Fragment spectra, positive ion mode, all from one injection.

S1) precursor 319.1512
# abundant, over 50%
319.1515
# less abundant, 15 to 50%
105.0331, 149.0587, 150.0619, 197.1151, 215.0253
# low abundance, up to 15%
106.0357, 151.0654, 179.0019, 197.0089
Likely formula C16H24O5 ([M+Na]+, ion C16H24NaO5+). Observed at 307 s.

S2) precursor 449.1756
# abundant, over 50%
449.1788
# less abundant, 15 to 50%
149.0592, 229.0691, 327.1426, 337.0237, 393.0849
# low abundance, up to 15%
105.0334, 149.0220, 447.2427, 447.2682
Ion formula probably C21H30NaO9+. A better scan would help confirm this. (p = 0.67). Observed at 310 s.

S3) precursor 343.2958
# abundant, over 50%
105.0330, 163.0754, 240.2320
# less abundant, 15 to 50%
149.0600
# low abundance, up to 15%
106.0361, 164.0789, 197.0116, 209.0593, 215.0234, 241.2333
The ion is C19H39N2O3+. Likely class: Carboxylic acids and derivatives. A better scan would help confirm this. (p = 0.98). Observed at 314 s.
Assigned peaks: 105.0330 C7H5O+; 149.0600 C9H9O2+; 163.0754 C10H11O2+; 240.2320 C15H30NO+

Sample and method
Source: Homo sapiens
Mass spectrometer: maXis
Preparation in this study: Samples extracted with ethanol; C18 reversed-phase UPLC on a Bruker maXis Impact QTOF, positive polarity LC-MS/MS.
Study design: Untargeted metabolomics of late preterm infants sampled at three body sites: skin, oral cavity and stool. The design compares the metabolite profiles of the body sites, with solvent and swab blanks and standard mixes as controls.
This injection: method: C18 RP-UPLC maXis Impact positive mode; clinical group: healthy late preterm infant; material: oral cavity swab
